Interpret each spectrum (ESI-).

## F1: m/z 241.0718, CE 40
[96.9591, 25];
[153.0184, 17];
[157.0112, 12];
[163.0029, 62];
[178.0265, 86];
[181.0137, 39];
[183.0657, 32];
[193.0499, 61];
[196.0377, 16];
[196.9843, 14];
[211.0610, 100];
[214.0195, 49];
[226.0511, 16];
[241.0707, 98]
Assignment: Best ion formula, uncertain: C11H13O6-. This scan alone may not settle the call. Retention 5.1 min.
Peak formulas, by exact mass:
- 241.0707 = C11H13O6- precursor
- 193.0499 = C10H9O4- (loss of CH4O2)
- 183.0657 = C9H11O4- (loss of C2H2O2)
- 181.0137 = C8H5O5- (loss of C3H8O)
- 178.0265 = C9H6O4-•
- 153.0184 = C7H5O4- (loss of C4H8O2)

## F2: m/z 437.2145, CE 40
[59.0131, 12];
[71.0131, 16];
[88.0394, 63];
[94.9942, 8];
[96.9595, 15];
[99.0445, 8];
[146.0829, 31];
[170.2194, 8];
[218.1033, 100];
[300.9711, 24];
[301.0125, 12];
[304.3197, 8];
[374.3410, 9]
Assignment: The ion is C18H33N2O10-. Retention 5.1 min.

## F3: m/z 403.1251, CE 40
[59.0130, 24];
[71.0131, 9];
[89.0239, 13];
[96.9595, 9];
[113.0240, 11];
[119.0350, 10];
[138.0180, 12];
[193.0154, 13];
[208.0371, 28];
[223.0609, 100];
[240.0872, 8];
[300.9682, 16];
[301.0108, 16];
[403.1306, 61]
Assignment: Neutral losses: C6H12O6 to 223.0609. Retention 5.0 min.

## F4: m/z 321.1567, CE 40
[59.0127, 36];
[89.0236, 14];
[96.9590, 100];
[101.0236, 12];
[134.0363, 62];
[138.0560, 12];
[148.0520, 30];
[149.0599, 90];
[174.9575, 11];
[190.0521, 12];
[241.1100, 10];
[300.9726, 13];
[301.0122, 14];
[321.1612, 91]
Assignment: No annotation. The spectrum may be mixed. Retention 5.0 min.

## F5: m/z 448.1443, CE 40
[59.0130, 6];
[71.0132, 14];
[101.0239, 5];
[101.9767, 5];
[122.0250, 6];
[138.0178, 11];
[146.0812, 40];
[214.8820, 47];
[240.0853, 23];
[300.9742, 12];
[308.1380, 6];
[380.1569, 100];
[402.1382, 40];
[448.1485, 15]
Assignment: Best ion formula, uncertain: C16H27NNaO12-. Another ion of the same compound would help confirm this. Retention 5.0 min.

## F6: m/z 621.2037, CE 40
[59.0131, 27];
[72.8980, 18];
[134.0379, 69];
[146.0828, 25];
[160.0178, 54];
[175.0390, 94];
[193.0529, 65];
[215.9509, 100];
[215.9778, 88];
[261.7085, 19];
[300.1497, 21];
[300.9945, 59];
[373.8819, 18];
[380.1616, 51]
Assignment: The ion is C26H37O17-. This scan alone may not settle the call. Retention 5.1 min.

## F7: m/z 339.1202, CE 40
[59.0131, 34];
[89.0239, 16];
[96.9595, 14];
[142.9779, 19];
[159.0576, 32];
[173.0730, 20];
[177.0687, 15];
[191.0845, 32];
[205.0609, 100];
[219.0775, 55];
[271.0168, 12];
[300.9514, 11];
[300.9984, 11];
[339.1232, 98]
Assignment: Best ion formula, uncertain: C13H21O10-. What was isolated is the M+2 isotope of that ion. Retention 5.1 min.

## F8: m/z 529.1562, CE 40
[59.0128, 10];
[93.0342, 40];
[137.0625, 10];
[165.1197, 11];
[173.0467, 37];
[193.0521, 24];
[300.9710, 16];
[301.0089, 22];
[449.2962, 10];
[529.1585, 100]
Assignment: No confident match or formula. Retention 5.1 min.

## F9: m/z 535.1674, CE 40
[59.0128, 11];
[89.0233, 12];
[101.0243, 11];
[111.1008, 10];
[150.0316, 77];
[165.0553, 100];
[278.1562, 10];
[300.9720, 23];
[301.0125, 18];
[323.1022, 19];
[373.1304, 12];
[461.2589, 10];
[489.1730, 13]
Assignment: Best ion formula, uncertain: C22H31O15-. This scan alone may not settle the call. Retention 5.1 min.
Peak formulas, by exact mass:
- 165.0553 = C9H9O3-
- 150.0316 = C8H6O3-•
- 101.0243 = C4H5O3-
- 89.0233 = C3H5O3-
- 59.0128 = C2H3O2-

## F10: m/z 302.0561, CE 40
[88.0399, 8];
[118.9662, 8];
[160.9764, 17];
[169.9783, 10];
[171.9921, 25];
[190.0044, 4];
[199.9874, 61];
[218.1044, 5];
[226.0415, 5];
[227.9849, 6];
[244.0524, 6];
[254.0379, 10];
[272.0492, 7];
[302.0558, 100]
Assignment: No confident match or formula. Retention 5.0 min.

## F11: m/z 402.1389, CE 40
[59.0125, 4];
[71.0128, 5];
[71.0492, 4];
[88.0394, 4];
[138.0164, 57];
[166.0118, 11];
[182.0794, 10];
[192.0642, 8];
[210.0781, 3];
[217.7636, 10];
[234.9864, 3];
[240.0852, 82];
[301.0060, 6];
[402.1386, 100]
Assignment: Neutral losses: C6H10O5 to 240.0852. Retention 5.0 min.

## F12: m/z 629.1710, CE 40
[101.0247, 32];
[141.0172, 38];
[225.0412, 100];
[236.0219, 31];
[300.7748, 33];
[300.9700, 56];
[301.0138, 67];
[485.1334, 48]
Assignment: Best ion formula, uncertain: C25H34NaO17-. Another ion of the same compound would help confirm this. Retention 5.0 min.

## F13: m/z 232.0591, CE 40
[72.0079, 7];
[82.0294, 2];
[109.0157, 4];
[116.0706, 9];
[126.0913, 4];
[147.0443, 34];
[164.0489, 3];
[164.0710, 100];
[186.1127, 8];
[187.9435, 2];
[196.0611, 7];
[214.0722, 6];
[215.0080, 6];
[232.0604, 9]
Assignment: [M-H+HCOONa]- of C9H11NO2, probably Phenylalanine, NC(Cc1ccccc1)C(=O)O. Likely class: Carboxylic acids and derivatives. Another ion of the same compound would help confirm this. Retention 5.0 min.
Peak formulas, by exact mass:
- 196.0611 = C9H10NO4- (loss of CHNa)
- 164.0710 = C9H10NO2- (loss of CHNaO2)
- 147.0443 = C9H7O2- (loss of CH4NNaO2)
- 72.0079 = C2H2NO2-

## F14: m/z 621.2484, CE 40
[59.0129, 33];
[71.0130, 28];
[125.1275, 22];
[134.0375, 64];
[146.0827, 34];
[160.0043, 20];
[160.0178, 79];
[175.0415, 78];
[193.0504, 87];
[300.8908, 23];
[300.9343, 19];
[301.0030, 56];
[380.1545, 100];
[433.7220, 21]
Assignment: Unknown. The spectrum may be mixed. Retention 5.1 min.

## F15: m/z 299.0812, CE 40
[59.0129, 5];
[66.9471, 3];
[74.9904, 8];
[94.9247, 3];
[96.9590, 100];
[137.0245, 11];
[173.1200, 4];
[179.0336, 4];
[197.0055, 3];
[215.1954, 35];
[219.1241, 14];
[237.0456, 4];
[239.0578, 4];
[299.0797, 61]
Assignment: Best ion formula, uncertain: C10H19O8S-. Retention 5.0 min.
Peak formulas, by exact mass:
- 299.0797 = C10H19O8S- precursor
- 137.0245 = C7H5O3-
- 96.9590 = HO4S-
- 74.9904 = C2H3OS-
- 59.0129 = C2H3O2-

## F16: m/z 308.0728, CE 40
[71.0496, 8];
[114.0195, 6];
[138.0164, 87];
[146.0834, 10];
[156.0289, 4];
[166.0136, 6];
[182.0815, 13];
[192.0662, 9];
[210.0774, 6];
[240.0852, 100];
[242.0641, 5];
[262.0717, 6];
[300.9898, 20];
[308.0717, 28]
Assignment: No annotation. Retention 5.1 min.

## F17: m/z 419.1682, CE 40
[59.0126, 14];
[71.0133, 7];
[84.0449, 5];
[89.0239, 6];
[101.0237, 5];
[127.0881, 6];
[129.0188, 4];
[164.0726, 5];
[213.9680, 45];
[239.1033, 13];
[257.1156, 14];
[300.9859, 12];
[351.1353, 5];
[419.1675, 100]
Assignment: Neutral losses: C6H12O6 to 239.1033. Retention 5.0 min.

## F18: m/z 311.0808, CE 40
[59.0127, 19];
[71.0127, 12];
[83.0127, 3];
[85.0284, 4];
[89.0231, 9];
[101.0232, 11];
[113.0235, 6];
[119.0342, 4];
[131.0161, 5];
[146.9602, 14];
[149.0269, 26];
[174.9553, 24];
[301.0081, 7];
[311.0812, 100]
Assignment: Neutral losses: C6H10O5 to 149.0269, C6H12O6 to 131.0161. Retention 5.1 min.

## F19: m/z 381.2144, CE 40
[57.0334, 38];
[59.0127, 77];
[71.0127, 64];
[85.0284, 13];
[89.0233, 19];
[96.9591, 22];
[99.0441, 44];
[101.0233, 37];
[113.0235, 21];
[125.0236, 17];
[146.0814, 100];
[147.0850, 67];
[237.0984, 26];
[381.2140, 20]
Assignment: No confident match or formula. The spectrum may be mixed. Retention 5.1 min.

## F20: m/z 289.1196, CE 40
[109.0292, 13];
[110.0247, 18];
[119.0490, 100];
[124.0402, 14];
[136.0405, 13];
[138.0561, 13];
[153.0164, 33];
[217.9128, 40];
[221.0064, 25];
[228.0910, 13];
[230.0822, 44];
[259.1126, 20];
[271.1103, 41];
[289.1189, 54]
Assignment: Best ion formula, uncertain: C15H17N2O4-. Another ion of the same compound would help confirm this. The spectrum may be mixed. Retention 5.1 min.

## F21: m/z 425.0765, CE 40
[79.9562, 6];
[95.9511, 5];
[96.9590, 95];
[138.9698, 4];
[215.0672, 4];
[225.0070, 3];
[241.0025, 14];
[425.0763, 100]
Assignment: Ranked ion formulas (unconfirmed): C16H17N4O8S- (score 0.12, explains 94%). Retention 5.0 min.

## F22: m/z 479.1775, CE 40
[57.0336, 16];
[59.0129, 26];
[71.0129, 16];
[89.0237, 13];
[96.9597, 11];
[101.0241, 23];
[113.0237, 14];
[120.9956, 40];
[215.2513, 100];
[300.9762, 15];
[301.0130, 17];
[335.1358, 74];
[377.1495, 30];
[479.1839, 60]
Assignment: No confident match or formula. Retention 5.0 min.

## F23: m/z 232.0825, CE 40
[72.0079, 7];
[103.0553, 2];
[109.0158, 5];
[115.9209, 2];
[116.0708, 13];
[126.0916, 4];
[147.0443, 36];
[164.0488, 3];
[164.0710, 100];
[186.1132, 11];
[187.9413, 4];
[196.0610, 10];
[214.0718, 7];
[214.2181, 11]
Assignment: The ion is C9H14NO6-. The spectrum may be mixed. Retention 5.1 min.

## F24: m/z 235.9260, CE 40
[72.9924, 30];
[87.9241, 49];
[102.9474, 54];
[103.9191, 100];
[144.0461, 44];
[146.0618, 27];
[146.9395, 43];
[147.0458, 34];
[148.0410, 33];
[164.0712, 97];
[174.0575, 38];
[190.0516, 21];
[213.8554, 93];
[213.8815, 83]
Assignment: Reads as inorganic or metal-containing ion. This scan alone may not settle the call. Retention 5.1 min.

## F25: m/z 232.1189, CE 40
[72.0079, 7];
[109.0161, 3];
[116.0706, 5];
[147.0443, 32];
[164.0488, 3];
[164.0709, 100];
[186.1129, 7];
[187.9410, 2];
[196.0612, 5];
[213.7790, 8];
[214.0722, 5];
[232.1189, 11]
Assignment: Best ion formula, uncertain: C10H18NO5-. The spectrum may be mixed. Retention 5.0 min.
Peak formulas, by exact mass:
- 232.1189 = C10H18NO5- precursor
- 186.1129 = C9H16NO3- (loss of CH2O2)
- 164.0709 = C9H10NO2- (loss of CH8O3)
- 147.0443 = C9H7O2- (loss of CH11NO3)
- 116.0706 = C5H10NO2-
- 72.0079 = C2H2NO2-

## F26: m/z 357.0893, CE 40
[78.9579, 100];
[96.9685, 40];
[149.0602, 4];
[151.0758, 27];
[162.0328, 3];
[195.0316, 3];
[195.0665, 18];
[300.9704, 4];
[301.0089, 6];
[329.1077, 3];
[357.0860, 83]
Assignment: Best ion formula, uncertain: C11H22N2O7PS-. Retention 5.0 min.
Peak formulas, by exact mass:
- 357.0860 = C11H22N2O7PS- precursor
- 151.0758 = C9H11O2-
- 96.9685 = H2O4P-
- 78.9579 = O3P-

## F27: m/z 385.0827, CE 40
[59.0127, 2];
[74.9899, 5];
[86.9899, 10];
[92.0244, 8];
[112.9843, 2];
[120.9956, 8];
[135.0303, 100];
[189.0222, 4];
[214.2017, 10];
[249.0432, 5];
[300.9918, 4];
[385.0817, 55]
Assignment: Ranked ion formulas (unconfirmed): C14H17N4O7S- (score 0.59, explains 79%). Top candidate: [M-H]- of C14H18N4O7S. If C14H17N4O7S-: main product ions: 135.0303 C5H3N4O-, 120.9956 C3H5O3S-, 92.0244 C4H2N3-, 86.9899 C3H3OS-, 74.9899 C2H3OS-. Retention 5.0 min.

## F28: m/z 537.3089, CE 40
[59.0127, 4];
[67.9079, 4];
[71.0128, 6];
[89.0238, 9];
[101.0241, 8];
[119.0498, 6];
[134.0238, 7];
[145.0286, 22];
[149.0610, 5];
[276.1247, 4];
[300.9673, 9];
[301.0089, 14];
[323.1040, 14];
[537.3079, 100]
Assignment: No annotation. Retention 5.1 min.

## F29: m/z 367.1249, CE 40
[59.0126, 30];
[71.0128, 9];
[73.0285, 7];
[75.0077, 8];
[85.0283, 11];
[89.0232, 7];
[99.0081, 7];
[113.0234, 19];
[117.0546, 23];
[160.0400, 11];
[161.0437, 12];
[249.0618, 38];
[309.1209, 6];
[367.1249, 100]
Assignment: Ranked ion formulas (unconfirmed): C15H19N4O7- (score 0.12, explains 84%). Retention 5.0 min.

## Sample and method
Species: Triticum aestivum
Instrument: Thermo Q Exactive HF-X Orbitrap
Material: grain
Strain: Zhoumai 22
Extract: 80% methanol
Method: negative polarity, C18
This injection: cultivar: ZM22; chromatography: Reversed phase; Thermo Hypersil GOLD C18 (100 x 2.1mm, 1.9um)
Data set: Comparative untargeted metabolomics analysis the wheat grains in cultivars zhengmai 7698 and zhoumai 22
